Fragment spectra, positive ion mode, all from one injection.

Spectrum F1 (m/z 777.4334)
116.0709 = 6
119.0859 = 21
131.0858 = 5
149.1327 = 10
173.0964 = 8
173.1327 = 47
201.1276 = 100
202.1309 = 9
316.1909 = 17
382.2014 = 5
Fragments with one fitting formula: 173.1327 C13H17+, 131.0858 C10H11+, 119.0859 C9H11+, 116.0709 C5H10NO2+. Formula: undetermined. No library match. Retention 2530 s.

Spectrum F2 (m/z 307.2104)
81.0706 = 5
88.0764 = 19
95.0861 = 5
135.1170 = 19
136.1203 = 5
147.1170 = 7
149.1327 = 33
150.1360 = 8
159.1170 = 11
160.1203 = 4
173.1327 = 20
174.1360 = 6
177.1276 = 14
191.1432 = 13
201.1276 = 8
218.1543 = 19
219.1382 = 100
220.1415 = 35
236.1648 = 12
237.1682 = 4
Fragments with one fitting formula: 173.1327 C13H17+, 159.1170 C12H15+, 147.1170 C11H15+, 88.0764 C4H10NO+. Formula: undetermined. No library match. Retention 2531 s.

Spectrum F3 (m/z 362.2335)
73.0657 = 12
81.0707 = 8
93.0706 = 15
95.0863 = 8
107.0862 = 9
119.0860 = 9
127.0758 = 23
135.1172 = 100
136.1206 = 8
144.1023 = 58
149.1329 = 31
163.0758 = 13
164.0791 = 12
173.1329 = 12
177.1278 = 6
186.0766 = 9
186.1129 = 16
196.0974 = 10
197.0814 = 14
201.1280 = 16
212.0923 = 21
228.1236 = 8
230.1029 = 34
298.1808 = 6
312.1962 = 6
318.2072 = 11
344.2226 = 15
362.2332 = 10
Fragments with one fitting formula: 173.1329 C13H17+, 144.1023 C7H14NO2+, 127.0758 C7H11O2+, 119.0860 C9H11+, 107.0862 C8H11+, 95.0863 C7H11+, 93.0706 C7H9+, 81.0707 C6H9+, 73.0657 C4H9O+. Formula: undetermined. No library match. Retention 2533 s.

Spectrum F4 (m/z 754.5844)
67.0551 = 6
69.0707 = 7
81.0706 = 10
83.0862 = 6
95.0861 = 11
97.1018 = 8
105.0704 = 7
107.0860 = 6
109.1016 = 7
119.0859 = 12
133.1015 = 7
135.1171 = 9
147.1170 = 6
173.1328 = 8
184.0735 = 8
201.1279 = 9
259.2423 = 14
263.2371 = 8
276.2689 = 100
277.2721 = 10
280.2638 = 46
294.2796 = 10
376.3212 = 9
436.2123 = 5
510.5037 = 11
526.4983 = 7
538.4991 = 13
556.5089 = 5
Fragments with one fitting formula: 173.1328 C13H17+, 147.1170 C11H15+, 133.1015 C10H13+, 119.0859 C9H11+, 109.1016 C8H13+, 107.0860 C8H11+, 105.0704 C8H9+, 97.1018 C7H13+, 95.0861 C7H11+, 83.0862 C6H11+, 81.0706 C6H9+, 69.0707 C5H9+, 67.0551 C5H7+. Formula: undetermined. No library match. Retention 2532 s.

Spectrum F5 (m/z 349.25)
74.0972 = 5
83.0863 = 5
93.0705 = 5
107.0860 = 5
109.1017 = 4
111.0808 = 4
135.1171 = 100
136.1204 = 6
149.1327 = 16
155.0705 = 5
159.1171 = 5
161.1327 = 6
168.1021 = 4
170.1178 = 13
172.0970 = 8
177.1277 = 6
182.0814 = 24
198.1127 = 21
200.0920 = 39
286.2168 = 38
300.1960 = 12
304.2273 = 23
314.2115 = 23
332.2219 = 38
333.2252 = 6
Fragments with one fitting formula: 161.1327 C12H17+, 159.1171 C12H15+, 83.0863 C6H11+, 74.0972 C4H12N+. Formula: undetermined. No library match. Retention 2524 s.

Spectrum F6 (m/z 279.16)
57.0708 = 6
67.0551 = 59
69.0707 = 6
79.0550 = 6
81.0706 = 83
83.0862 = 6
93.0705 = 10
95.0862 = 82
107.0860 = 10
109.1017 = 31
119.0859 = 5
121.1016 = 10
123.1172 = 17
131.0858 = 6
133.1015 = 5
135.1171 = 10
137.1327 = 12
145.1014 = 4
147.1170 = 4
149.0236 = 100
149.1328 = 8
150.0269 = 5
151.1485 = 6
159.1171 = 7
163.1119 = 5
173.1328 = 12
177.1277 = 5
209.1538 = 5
Fragments with one fitting formula: 173.1328 C13H17+, 159.1171 C12H15+, 151.1485 C11H19+, 137.1327 C10H17+, 131.0858 C10H11+, 123.1172 C9H15+, 121.1016 C9H13+, 109.1017 C8H13+, 107.0860 C8H11+, 95.0862 C7H11+, 93.0705 C7H9+, 83.0862 C6H11+, 81.0706 C6H9+, 79.0550 C6H7+, 69.0707 C5H9+, 67.0551 C5H7+, 57.0708 C4H9+. Formula: undetermined. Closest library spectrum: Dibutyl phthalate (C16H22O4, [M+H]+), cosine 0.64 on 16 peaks; too weak to name it. Retention 2523 s.

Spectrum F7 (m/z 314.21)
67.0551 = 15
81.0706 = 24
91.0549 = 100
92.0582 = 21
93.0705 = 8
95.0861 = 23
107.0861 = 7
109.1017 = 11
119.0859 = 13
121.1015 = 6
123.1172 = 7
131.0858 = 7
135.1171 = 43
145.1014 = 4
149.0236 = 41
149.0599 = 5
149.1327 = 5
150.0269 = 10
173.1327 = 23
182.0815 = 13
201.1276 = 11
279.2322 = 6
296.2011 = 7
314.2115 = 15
Fragments with one fitting formula: 173.1327 C13H17+, 131.0858 C10H11+, 123.1172 C9H15+, 121.1015 C9H13+, 119.0859 C9H11+, 109.1017 C8H13+, 107.0861 C8H11+, 95.0861 C7H11+, 93.0705 C7H9+, 91.0549 C7H7+, 81.0706 C6H9+, 67.0551 C5H7+. Formula: undetermined. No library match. Retention 2527 s.

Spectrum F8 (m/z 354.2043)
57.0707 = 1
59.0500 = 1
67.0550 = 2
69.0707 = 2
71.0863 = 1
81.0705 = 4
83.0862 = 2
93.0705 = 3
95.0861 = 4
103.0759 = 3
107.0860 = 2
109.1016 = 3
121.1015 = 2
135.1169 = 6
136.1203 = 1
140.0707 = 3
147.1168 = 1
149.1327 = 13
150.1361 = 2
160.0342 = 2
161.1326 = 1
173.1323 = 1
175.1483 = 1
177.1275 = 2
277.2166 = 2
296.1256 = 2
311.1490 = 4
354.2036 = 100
Fragments with one fitting formula: 161.1326 C12H17+, 147.1168 C11H15+, 121.1015 C9H13+, 109.1016 C8H13+, 107.0860 C8H11+, 103.0759 C5H11O2+, 95.0861 C7H11+, 93.0705 C7H9+, 83.0862 C6H11+, 81.0705 C6H9+, 71.0863 C5H11+, 69.0707 C5H9+, 67.0550 C5H7+, 59.0500 C3H7O+, 57.0707 C4H9+. Formula: undetermined. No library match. Retention 2525 s.

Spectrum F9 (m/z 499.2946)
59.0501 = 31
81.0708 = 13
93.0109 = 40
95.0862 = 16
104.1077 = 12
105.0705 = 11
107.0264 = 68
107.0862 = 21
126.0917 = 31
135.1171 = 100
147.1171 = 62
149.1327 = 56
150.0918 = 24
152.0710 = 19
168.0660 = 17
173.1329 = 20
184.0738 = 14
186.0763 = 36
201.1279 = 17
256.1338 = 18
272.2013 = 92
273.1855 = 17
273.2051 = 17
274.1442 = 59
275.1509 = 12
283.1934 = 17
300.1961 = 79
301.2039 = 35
Fragments with one fitting formula: 173.1329 C13H17+, 152.0710 C8H10NO2+, 150.0918 C9H12NO+, 147.1171 C11H15+, 126.0917 C7H12NO+, 107.0862 C8H11+, 105.0705 C8H9+, 104.1077 C5H14NO+, 95.0862 C7H11+, 81.0708 C6H9+, 59.0501 C3H7O+. Formula: undetermined. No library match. Retention 2533 s.

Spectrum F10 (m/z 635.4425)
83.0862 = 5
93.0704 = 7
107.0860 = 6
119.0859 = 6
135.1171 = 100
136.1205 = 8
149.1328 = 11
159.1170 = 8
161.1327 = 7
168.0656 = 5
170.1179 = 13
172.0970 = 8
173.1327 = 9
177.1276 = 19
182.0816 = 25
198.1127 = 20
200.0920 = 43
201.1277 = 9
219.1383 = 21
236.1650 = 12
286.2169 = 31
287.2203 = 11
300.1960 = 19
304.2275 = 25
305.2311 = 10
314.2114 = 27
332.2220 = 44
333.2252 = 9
Fragments with one fitting formula: 173.1327 C13H17+, 161.1327 C12H17+, 159.1170 C12H15+, 119.0859 C9H11+, 107.0860 C8H11+, 93.0704 C7H9+, 83.0862 C6H11+. Formula: undetermined. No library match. Retention 2525 s.

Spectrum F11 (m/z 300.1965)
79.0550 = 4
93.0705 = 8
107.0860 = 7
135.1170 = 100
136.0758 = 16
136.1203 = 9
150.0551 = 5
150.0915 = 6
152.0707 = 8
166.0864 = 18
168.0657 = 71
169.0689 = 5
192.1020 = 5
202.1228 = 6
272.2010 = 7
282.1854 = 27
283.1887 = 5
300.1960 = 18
Fragments with one fitting formula: 107.0860 C8H11+, 93.0705 C7H9+. Formula: undetermined. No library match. Retention 2528 s.

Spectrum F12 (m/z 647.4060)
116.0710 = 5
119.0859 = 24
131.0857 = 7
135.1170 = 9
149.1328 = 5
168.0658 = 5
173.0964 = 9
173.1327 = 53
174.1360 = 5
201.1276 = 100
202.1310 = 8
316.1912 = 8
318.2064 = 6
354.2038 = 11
Fragments with one fitting formula: 173.1327 C13H17+, 131.0857 C10H11+, 119.0859 C9H11+. Formula: undetermined. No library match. Retention 2524 s.

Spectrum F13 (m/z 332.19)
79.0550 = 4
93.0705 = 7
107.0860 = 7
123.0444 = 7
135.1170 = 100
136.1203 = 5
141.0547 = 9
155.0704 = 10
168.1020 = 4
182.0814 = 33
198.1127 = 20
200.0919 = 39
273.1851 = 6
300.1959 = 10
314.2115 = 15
Fragments with one fitting formula: 123.0444 C7H7O2+, 107.0860 C8H11+, 93.0705 C7H9+. Formula: undetermined. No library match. Retention 2528 s.

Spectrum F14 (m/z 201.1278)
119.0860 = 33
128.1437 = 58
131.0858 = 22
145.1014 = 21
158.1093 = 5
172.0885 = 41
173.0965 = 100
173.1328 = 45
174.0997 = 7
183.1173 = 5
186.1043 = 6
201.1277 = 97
Fragments with one fitting formula: 173.1328 C13H17+, 145.1014 C11H13+, 131.0858 C10H11+, 128.1437 C8H18N+, 119.0860 C9H11+. Formula: undetermined. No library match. Retention 2530 s.

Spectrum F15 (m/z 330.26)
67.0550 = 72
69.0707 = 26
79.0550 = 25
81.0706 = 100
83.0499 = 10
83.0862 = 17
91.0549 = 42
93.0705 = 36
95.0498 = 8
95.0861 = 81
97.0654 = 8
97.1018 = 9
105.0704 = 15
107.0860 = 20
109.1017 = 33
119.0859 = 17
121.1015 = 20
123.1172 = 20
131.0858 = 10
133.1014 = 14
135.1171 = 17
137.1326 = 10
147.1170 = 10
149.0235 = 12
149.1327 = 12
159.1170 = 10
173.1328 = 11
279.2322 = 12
Fragments with one fitting formula: 123.1172 C9H15+, 121.1015 C9H13+, 119.0859 C9H11+, 109.1017 C8H13+, 107.0860 C8H11+, 105.0704 C8H9+, 97.1018 C7H13+, 97.0654 C6H9O+, 95.0861 C7H11+, 95.0498 C6H7O+, 93.0705 C7H9+, 91.0549 C7H7+, 83.0862 C6H11+, 83.0499 C5H7O+, 81.0706 C6H9+, 79.0550 C6H7+, 69.0707 C5H9+, 67.0550 C5H7+. Formula: undetermined. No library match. Retention 2523 s.

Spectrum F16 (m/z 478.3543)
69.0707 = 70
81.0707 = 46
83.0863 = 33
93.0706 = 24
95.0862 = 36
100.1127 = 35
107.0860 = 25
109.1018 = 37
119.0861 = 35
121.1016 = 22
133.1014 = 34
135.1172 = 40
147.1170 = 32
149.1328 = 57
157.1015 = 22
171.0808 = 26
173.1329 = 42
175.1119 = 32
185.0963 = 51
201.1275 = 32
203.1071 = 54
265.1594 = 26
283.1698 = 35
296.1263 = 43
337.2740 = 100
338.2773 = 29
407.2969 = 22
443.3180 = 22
Fragments with one fitting formula: 173.1329 C13H17+, 157.1015 C12H13+, 147.1170 C11H15+, 133.1014 C10H13+, 121.1016 C9H13+, 119.0861 C9H11+, 109.1018 C8H13+, 107.0860 C8H11+, 100.1127 C6H14N+, 95.0862 C7H11+, 93.0706 C7H9+, 83.0863 C6H11+, 81.0707 C6H9+, 69.0707 C5H9+. Formula: undetermined. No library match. Retention 2527 s.

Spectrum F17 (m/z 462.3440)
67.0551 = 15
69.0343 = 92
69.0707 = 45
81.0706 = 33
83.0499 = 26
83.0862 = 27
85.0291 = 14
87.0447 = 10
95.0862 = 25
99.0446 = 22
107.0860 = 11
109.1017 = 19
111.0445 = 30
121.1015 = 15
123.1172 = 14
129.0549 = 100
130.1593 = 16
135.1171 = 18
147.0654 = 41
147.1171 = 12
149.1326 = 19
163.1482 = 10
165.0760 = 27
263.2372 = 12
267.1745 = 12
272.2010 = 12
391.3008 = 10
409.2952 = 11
Fragments with one fitting formula: 163.1482 C12H19+, 147.1171 C11H15+, 130.1593 C8H20N+, 123.1172 C9H15+, 121.1015 C9H13+, 111.0445 C6H7O2+, 109.1017 C8H13+, 107.0860 C8H11+, 99.0446 C5H7O2+, 95.0862 C7H11+, 87.0447 C4H7O2+, 85.0291 C4H5O2+, 83.0862 C6H11+, 83.0499 C5H7O+, 81.0706 C6H9+, 69.0707 C5H9+, 69.0343 C4H5O+, 67.0551 C5H7+. Formula: undetermined. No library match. Retention 2529 s.

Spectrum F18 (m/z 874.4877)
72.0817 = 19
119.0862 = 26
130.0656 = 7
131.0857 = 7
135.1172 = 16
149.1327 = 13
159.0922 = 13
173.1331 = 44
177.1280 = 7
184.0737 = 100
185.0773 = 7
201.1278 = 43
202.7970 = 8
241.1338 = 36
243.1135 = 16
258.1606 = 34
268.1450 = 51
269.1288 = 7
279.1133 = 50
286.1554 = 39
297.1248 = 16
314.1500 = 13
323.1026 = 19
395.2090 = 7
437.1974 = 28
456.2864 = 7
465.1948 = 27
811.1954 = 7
Fragments with one fitting formula: 173.1331 C13H17+, 159.0922 C10H11N2+, 131.0857 C10H11+, 130.0656 C9H8N+, 119.0862 C9H11+, 72.0817 C4H10N+. Formula: undetermined. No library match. Retention 2533 s.

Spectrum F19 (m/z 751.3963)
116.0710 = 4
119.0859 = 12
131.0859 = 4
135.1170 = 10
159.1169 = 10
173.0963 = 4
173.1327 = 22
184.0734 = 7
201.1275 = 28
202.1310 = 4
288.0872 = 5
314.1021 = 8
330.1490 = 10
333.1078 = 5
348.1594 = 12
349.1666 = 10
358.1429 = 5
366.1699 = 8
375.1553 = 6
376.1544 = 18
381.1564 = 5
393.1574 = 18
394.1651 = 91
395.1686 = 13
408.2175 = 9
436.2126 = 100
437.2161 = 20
Fragments with one fitting formula: 173.1327 C13H17+, 159.1169 C12H15+, 119.0859 C9H11+. Formula: undetermined. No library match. Retention 2522 s.

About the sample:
Species: Aspergillus aculeatus
Mass spectrometer: Q Exactive
Study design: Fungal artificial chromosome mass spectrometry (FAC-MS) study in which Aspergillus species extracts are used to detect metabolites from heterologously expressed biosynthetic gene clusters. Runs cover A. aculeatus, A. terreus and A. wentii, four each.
Project: FAC-MS A terreus
Accession: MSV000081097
